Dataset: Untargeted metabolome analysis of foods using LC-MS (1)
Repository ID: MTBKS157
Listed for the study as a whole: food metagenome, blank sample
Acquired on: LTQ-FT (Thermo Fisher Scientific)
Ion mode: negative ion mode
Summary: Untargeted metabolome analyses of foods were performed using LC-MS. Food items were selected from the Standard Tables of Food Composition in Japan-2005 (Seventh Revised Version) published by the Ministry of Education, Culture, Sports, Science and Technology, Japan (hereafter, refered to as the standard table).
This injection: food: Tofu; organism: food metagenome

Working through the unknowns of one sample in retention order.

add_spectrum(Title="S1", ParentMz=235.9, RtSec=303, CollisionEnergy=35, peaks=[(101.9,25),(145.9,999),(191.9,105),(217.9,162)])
Reads as inorganic or metal-containing ion.

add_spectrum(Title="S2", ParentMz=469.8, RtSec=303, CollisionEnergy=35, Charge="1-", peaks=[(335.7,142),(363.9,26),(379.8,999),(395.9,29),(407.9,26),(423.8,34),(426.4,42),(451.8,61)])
Reads as inorganic or metal-containing ion.

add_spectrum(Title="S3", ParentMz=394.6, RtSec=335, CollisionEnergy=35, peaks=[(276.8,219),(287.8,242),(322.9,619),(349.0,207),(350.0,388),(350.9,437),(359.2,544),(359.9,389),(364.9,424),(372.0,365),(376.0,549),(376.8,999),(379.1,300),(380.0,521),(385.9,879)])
Reads as inorganic or metal-containing ion.

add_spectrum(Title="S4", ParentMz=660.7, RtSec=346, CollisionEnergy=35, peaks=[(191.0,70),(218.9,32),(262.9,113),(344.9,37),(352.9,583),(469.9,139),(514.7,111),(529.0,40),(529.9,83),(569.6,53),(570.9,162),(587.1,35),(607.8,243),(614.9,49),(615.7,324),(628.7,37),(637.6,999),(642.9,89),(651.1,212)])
Reads as inorganic or metal-containing ion.

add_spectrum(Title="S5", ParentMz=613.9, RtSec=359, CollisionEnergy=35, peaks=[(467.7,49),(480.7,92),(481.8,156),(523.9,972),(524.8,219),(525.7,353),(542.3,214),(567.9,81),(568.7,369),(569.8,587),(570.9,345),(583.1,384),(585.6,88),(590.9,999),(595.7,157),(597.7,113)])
Reads as inorganic or metal-containing ion. The spectrum may be mixed.

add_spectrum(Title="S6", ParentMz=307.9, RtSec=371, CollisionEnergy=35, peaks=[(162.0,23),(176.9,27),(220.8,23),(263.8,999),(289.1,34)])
Reads as inorganic or metal-containing ion.

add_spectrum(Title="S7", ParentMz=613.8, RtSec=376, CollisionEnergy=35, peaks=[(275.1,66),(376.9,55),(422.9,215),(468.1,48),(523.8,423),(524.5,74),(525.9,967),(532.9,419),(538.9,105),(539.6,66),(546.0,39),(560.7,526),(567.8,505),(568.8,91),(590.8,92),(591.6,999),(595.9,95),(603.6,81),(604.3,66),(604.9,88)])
Reads as inorganic or metal-containing ion. The spectrum may be mixed.

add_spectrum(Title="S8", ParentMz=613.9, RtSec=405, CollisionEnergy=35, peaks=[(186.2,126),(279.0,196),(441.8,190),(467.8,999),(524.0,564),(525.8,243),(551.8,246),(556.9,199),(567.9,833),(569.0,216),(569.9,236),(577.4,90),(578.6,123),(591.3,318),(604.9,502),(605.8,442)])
Reads as inorganic or metal-containing ion. The spectrum may be mixed.

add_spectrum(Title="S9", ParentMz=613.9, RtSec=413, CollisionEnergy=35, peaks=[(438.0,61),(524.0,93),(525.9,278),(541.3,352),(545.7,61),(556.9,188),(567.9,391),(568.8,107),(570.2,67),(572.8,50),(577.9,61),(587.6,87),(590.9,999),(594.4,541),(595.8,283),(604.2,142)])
Reads as inorganic or metal-containing ion. The spectrum may be mixed.

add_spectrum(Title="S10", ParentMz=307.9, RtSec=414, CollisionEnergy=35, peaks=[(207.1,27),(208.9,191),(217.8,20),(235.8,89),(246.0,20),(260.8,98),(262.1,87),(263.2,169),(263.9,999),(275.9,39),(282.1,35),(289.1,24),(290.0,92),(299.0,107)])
Reads as inorganic or metal-containing ion.

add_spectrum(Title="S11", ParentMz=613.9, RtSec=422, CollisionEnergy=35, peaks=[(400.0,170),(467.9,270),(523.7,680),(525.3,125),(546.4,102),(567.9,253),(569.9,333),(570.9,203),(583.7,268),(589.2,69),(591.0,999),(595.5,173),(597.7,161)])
Reads as inorganic or metal-containing ion. The spectrum may be mixed.

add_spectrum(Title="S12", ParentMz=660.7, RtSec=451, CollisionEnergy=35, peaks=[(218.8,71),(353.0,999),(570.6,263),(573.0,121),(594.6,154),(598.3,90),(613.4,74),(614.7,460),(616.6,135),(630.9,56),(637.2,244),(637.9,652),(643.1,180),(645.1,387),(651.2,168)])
Reads as inorganic or metal-containing ion.

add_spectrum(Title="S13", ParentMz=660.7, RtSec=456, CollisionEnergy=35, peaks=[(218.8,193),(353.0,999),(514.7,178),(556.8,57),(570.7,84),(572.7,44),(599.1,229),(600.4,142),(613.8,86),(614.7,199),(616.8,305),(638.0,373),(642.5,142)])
Reads as inorganic or metal-containing ion.

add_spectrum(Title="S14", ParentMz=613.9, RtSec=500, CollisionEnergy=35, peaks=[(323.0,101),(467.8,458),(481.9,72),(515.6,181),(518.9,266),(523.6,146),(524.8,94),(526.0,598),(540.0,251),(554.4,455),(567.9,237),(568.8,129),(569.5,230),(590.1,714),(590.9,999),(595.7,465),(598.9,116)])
Reads as inorganic or metal-containing ion. The spectrum may be mixed.

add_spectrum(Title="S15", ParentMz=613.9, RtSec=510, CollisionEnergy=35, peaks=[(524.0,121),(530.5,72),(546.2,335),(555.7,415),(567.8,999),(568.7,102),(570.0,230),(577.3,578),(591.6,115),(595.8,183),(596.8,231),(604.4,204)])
Reads as inorganic or metal-containing ion. The spectrum may be mixed.

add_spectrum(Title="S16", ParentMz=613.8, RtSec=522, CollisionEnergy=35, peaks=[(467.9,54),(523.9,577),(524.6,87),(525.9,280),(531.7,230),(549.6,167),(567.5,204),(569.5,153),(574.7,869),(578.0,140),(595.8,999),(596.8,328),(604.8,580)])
Reads as inorganic or metal-containing ion. The spectrum may be mixed.

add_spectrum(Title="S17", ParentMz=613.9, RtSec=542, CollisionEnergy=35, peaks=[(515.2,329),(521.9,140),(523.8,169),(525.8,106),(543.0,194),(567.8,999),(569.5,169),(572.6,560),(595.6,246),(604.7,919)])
Reads as inorganic or metal-containing ion. The spectrum may be mixed.

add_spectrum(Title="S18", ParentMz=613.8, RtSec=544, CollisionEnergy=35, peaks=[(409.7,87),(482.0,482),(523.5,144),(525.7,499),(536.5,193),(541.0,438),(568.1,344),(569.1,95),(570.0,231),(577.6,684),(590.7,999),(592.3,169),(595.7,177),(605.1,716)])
Reads as inorganic or metal-containing ion. The spectrum may be mixed.

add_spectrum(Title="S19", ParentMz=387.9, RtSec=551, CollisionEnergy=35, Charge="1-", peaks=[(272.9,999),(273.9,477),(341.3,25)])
Reads as inorganic or metal-containing ion.

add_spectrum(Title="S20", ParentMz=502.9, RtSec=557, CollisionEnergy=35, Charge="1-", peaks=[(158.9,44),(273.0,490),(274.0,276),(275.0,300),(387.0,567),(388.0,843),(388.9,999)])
Reads as inorganic or metal-containing ion.

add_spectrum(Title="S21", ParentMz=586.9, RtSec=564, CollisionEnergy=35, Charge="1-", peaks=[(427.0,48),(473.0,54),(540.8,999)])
Reads as inorganic or metal-containing ion.

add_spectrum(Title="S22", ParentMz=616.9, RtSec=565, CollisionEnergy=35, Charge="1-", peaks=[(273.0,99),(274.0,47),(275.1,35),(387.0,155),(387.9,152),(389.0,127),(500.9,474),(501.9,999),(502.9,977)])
Reads as inorganic or metal-containing ion.
